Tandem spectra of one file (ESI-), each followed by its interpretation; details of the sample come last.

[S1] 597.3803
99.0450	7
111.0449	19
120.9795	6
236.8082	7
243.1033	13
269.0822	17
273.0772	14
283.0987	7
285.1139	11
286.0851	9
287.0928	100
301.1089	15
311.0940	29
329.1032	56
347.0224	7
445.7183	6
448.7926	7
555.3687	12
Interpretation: Ion formula probably C36H53O7-. Elutes at 7.6 min. Collision energy 30.
Fragment ions: 99.0450 C5H7O2-; 111.0449 C6H7O2-; 243.1033 C15H15O3-; 269.0822 C16H13O4-; 273.0772 C15H13O5-; 283.0987 C17H15O4-; 285.1139 C17H17O4-; 287.0928 C16H15O5-; 301.1089 C17H17O5-; 311.0940 C18H15O5-; 329.1032 C18H17O6-; 555.3687 C34H51O6- loss of C2H2O

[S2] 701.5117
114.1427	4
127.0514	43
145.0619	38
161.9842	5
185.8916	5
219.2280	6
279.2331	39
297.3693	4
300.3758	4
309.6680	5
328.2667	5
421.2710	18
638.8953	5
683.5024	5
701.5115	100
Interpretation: Ion formula probably C41H69N2O7-. Elutes at 7.7 min. Collision energy 30.
Fragment ions: 127.0514 C5H7N2O2-; 145.0619 C5H9N2O3-; 279.2331 C18H31O2-; 421.2710 C23H37N2O5-; 683.5024 C41H67N2O6- loss of H2O; 701.5115 precursor

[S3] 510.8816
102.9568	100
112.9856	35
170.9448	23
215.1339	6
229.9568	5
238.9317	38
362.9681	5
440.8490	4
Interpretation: Reads as inorganic or metal-containing ion. Elutes at 7.7 min. Collision energy 30.

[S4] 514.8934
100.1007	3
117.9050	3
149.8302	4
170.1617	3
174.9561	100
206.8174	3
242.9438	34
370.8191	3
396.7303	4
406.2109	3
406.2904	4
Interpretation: Reads as inorganic or metal-containing ion. This scan alone may not settle the call. Elutes at 7.7 min. Collision energy 30.

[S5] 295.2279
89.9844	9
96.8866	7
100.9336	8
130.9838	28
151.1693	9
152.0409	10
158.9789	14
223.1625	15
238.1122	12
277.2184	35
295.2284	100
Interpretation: Ion formula C18H31O3-; adduct and structure open. Elutes at 7.7 min. Collision energy 30.

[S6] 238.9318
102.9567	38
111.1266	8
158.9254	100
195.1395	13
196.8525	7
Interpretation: Reads as inorganic or metal-containing ion. This scan alone may not settle the call. Elutes at 7.7 min. Collision energy 30.

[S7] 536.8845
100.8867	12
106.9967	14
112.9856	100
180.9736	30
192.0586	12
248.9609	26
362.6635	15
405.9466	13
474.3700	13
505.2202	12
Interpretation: Reads as inorganic or metal-containing ion. Elutes at 7.7 min. Collision energy 30.

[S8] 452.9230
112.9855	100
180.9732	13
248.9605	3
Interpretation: Reads as salt cluster ion (C7H7O14Na6-). Elutes at 7.7 min. Collision energy 30.

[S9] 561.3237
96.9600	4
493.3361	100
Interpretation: [M-H+HCOONa]- of C29H50O4S; a weak lead is beta-Sitosteryl sulfate, CCC(CCC(C)C1CCC2C3CC=C4CC(OS(=O)(=O)O)CCC4(C)C3CCC12C)C(C)C or something close to it. Another ion of the same compound would help confirm this. Elutes at 7.7 min. Collision energy 30.
Fragment ions: 493.3361 C29H49O4S- loss of CHNaO2

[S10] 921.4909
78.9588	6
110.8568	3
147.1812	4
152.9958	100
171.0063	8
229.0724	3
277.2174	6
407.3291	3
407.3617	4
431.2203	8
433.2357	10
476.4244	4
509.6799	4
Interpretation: [M-H]- of C45H80O15P2; a weak lead is CCC=CC=CC=CCCCCCCCCCC(=O)OCC(O)COP(=O)(O)OCC(O)COP(=O)(O)OCC(O)COC(=O)CCCCCCCCC=CC=CCCCCC or something close to it. Class: Glycerophospholipids. Elutes at 7.7 min. Collision energy 30.
Candidates for C45H80O15P2 [M-H]-, with the chance of each: CCC=CC=CC=CCCCCCCCCCC(=O)OCC(O)COP(=O)(O)OCC(O)COP(=O)(O)OCC(O)COC(=O)CCCCCCCCC=CC=CCCCCC 0.42; something else 0.58
Fragment ions: 78.9588 O3P-; 152.9958 C3H6O5P-; 171.0063 C3H8O6P-; 277.2174 C18H29O2-; 431.2203 C21H36O7P-; 433.2357 C21H38O7P-

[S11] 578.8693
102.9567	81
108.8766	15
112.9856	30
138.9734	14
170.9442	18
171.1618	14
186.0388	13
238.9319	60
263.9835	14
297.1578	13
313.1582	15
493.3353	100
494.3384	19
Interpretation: Reads as inorganic or metal-containing ion. Elutes at 7.7 min. Collision energy 30.

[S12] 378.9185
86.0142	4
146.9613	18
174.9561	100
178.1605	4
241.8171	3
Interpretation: Reads as inorganic or metal-containing ion. Elutes at 7.7 min. Collision energy 30.

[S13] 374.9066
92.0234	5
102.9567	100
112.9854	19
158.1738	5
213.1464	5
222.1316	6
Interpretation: Reads as inorganic or metal-containing ion. Elutes at 7.7 min. Collision energy 30.

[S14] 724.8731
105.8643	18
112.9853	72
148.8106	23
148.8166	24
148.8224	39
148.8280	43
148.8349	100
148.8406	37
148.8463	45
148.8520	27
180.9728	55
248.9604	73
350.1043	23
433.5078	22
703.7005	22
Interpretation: Reads as salt cluster ion (C11H7O18F6Na8-). Elutes at 7.7 min. Collision energy 30.

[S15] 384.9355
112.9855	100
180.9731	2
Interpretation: Reads as salt cluster ion (C6H6O12Na5-). Elutes at 7.7 min. Collision energy 30.

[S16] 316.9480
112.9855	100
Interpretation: Reads as inorganic or metal-containing ion. Elutes at 7.7 min. Collision energy 30.

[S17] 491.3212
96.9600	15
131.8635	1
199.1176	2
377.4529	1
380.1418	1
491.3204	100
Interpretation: Likely CCC(C=CC(C)C1CCC2C3CC=C4CC(OS(=O)(=O)O)CCC4(C)C3CCC12C)C(C)C or a close isomer (C29H48O4S, [M-H]-). Class: Steroids and steroid derivatives. Elutes at 7.7 min. Collision energy 30.
Candidates for C29H48O4S [M-H]-, with the chance of each: CCC(C=CC(C)C1CCC2C3CC=C4CC(OS(=O)(=O)O)CCC4(C)C3CCC12C)C(C)C 0.30; Hymenosulfate, CC(=CC(C)C1CCC2C3CC=C4CC(OS(=O)(=O)O)CCC4(C)C3CCC12C)C(C)C(C)C 0.12; C=C(C)C(C)C(C)CC(C)C1CCC2C3CC=C4CC(OS(=O)(=O)O)CCC4(C)C3CCC12C 0.11; CC(C)C(CCC(C)C1CCC2C3CC=C4C5CC5(C)CCC4(C)C3CCC12C)OS(=O)(=O)O 0.06; something else 0.41
Fragment ions: 96.9600 HO4S-; 491.3204 precursor

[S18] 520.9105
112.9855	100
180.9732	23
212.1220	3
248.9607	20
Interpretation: Reads as inorganic or metal-containing ion. Elutes at 7.7 min. Collision energy 30.

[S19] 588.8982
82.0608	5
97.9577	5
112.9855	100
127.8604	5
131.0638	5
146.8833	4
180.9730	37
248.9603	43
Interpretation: Reads as inorganic or metal-containing ion. Elutes at 7.7 min. Collision energy 30.

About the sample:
Organism: Helicoverpa armigera
Instrument: Thermo Fusion Tribrid Orbitrap
Time: mid response (12-24 h)
Medium: artificial diet
Material: whole larvae
Method: negative mode
Treatment: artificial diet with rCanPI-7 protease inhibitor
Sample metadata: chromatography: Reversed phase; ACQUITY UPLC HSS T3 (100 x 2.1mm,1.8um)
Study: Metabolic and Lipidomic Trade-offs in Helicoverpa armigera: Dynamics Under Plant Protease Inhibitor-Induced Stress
